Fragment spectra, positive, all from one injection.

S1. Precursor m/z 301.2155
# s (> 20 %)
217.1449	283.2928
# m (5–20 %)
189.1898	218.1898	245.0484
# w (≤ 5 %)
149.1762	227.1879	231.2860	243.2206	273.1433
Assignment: The ion is C20H29O2+. A better scan would help confirm this. Some main peaks are unassigned, so the spectrum may be mixed. Observed at 1140 s.

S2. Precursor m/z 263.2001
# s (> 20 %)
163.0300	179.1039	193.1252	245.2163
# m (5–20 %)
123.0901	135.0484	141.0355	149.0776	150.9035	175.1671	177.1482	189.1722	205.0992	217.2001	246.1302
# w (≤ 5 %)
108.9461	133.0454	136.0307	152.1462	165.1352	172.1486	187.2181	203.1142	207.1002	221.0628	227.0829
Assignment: The ion is C17H27O2+. A better scan would help confirm this. Some main peaks are unassigned, so the spectrum may be mixed. Observed at 1037 s.

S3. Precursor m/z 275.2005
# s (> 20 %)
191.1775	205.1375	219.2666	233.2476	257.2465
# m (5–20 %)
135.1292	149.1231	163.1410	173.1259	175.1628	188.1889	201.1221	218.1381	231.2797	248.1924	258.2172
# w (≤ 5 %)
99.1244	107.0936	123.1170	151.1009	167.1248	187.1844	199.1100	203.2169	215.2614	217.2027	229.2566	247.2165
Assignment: The ion is C18H27O2+. A better scan would help confirm this. Some main peaks are unassigned, so the spectrum may be mixed. Observed at 1054 s.

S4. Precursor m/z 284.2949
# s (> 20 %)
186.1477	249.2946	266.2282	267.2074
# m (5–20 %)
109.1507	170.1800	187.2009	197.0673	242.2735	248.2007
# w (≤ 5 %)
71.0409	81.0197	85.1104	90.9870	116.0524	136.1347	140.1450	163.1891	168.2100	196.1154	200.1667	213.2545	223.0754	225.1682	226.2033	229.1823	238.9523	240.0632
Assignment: Ion formula probably C18H38NO+. Some main peaks are unassigned, so the spectrum may be mixed. Observed at 1486 s.

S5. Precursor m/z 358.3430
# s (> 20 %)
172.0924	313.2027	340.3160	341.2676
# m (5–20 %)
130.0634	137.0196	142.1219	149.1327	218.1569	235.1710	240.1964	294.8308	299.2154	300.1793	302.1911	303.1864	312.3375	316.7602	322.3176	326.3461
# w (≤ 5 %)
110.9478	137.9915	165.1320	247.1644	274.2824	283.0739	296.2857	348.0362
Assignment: Mass differences fit CH2O2 to 312.3375. Small ions: 149.1327 C11H17+. Observed at 1373 s.

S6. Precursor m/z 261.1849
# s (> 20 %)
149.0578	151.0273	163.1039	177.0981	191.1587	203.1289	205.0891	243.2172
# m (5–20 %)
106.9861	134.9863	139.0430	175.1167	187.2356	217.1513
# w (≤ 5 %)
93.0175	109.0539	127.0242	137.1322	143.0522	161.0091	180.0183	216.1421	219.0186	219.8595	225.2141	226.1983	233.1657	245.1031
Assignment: The ion is C17H25O2+. A better scan would help confirm this. Some main peaks are unassigned, so the spectrum may be mixed. Observed at 1089 s.

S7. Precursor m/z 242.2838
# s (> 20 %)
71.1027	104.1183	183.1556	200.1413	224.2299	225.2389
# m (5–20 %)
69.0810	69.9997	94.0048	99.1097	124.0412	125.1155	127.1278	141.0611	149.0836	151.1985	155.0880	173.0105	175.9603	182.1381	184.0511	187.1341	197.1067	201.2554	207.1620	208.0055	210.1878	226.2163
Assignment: Ion formula probably C16H36N+. Some main peaks are unassigned, so the spectrum may be mixed. Observed at 1422 s.

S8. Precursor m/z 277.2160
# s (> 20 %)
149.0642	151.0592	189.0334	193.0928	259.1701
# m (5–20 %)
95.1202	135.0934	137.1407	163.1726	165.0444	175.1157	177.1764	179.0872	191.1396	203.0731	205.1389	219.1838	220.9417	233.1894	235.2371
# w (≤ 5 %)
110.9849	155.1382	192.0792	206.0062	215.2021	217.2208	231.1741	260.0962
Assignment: The ion is C18H29O2+. A better scan would help confirm this. Some main peaks are unassigned, so the spectrum may be mixed. Observed at 1249 s.

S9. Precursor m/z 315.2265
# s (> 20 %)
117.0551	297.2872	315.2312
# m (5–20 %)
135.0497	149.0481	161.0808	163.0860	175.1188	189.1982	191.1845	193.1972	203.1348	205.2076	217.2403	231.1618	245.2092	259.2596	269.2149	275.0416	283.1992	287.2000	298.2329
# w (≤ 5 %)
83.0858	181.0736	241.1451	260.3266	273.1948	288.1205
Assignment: Small ions: 161.0808 C7H13O4+, 117.0551 C5H9O3+. Observed at 1621 s.

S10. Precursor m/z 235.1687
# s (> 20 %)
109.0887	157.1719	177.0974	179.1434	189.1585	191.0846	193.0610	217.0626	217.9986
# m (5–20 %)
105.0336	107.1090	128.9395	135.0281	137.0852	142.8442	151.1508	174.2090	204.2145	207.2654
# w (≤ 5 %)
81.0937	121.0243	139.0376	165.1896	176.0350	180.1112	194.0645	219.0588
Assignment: Ion formula probably C15H23O2+. Some main peaks are unassigned, so the spectrum may be mixed. Observed at 1538 s.

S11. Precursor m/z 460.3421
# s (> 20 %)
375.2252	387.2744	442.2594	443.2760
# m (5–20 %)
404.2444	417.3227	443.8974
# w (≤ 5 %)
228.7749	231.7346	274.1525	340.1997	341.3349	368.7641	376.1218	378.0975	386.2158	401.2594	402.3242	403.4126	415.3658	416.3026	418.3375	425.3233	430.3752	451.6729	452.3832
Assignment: Ion formula probably C28H46NO4+. A better scan would help confirm this. Some main peaks are unassigned, so the spectrum may be mixed. Observed at 1495 s.

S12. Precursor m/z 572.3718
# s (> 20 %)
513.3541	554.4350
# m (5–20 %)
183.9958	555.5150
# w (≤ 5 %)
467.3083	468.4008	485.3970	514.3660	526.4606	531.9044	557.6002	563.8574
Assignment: The ion is C30H55NO7P+. A better scan would help confirm this. Some main peaks are unassigned, so the spectrum may be mixed. Observed at 1200 s.

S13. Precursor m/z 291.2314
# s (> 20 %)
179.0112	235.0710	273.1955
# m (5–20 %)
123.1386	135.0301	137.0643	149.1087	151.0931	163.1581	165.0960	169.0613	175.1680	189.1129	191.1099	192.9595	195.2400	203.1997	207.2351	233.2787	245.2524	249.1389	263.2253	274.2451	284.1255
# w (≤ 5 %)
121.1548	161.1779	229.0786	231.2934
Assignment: The ion is C19H31O2+. A better scan would help confirm this. Some main peaks are unassigned, so the spectrum may be mixed. Observed at 1196 s.

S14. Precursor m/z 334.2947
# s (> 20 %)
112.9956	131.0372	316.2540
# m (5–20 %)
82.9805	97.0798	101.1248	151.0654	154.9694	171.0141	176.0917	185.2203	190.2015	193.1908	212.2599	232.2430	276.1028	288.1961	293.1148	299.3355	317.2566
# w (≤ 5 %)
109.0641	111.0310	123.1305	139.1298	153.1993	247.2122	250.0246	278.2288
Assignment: Ion formula probably C18H40NO4+. Observed at 1072 s.

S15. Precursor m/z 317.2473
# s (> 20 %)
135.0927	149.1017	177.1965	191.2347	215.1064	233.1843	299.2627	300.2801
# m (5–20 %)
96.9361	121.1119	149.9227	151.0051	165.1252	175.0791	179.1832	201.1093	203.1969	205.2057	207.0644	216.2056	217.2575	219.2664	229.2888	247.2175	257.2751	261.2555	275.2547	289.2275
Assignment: The ion is C21H33O2+. A better scan would help confirm this. Some main peaks are unassigned, so the spectrum may be mixed. Observed at 1513 s.

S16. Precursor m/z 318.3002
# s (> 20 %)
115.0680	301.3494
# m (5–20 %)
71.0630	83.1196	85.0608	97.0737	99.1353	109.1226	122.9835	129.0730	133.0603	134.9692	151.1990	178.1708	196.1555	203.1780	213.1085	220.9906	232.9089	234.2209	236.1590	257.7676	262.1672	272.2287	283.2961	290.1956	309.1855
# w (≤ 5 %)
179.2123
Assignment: Ion formula probably C18H40NO3+. Some main peaks are unassigned, so the spectrum may be mixed. Observed at 1353 s.

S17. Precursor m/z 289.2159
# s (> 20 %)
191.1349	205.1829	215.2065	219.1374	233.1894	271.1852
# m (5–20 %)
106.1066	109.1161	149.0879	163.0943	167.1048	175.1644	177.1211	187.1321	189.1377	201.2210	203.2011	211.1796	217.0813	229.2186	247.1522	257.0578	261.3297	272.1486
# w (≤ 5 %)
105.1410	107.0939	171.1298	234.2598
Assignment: Ion formula probably C19H29O2+. Some main peaks are unassigned, so the spectrum may be mixed. Observed at 1142 s.

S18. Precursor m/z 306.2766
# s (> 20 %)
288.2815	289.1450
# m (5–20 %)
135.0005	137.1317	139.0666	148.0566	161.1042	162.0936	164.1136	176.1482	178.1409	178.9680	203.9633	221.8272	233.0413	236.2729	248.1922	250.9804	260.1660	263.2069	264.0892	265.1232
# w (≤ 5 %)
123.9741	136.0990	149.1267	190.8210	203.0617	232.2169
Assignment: Ion formula probably C18H37NNaO+. This ion alone may not settle the call. Some main peaks are unassigned, so the spectrum may be mixed. Observed at 1655 s.

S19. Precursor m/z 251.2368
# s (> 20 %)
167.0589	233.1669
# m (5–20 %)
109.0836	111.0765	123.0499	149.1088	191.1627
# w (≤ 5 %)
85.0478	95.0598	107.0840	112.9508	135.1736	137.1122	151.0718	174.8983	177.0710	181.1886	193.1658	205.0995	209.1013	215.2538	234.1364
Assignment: The ion is C17H31O+. A better scan would help confirm this. Some main peaks are unassigned, so the spectrum may be mixed. Observed at 1292 s.

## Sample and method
Species: Homo sapiens
MS platform: LTQ Orbitrap Velos
Preparation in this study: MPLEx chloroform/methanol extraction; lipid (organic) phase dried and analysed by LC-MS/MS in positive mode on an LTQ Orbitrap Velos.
Sample: material: Calu-3 2B4 cells; method: lipidomics, positive mode; time: 0 hours; treatment: MERS-CoV delta16 mutant infection
Project: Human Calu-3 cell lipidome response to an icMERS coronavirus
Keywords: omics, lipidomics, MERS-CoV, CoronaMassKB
